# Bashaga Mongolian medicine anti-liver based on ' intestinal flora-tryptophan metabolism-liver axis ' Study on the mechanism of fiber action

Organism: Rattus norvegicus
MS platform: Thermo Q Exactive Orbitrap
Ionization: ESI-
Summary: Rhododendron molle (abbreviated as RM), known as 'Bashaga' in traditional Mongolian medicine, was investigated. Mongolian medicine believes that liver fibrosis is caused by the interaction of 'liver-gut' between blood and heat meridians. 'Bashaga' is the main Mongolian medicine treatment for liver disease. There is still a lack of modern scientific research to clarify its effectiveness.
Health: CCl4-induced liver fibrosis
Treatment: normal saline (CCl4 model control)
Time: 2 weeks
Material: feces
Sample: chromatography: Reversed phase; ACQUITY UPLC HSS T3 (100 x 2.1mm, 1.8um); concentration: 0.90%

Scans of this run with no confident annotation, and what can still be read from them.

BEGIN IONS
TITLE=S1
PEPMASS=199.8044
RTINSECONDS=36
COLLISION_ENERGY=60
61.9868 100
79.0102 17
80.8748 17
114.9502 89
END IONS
Reads as inorganic or metal-containing ion.

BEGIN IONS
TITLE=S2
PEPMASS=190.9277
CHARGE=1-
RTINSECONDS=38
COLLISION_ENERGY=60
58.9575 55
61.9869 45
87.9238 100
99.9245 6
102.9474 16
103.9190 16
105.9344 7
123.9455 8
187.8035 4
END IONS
Reads as inorganic or metal-containing ion.

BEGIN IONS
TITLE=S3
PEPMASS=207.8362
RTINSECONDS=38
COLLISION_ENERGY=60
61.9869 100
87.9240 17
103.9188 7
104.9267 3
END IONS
Reads as inorganic or metal-containing ion. The spectrum may be mixed.

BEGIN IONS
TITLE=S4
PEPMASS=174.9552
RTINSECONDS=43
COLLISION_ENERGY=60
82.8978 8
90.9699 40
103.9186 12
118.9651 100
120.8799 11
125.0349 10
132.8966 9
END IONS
Reads as inorganic or metal-containing ion. A better scan would help confirm this.

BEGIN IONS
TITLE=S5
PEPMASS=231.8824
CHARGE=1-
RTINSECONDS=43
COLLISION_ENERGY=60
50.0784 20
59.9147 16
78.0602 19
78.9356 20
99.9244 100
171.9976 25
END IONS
Reads as inorganic or metal-containing ion. A better scan would help confirm this.

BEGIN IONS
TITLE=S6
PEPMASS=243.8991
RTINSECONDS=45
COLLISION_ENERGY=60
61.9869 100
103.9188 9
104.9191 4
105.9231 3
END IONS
Reads as inorganic or metal-containing ion. A better scan would help confirm this.

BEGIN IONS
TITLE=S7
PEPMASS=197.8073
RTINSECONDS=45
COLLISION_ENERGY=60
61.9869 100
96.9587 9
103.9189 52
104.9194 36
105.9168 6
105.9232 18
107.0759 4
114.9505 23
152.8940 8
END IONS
Reads as inorganic or metal-containing ion.

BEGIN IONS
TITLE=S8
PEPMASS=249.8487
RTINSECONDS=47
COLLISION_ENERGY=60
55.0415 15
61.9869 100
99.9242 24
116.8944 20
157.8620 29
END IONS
Reads as inorganic or metal-containing ion. A better scan would help confirm this.
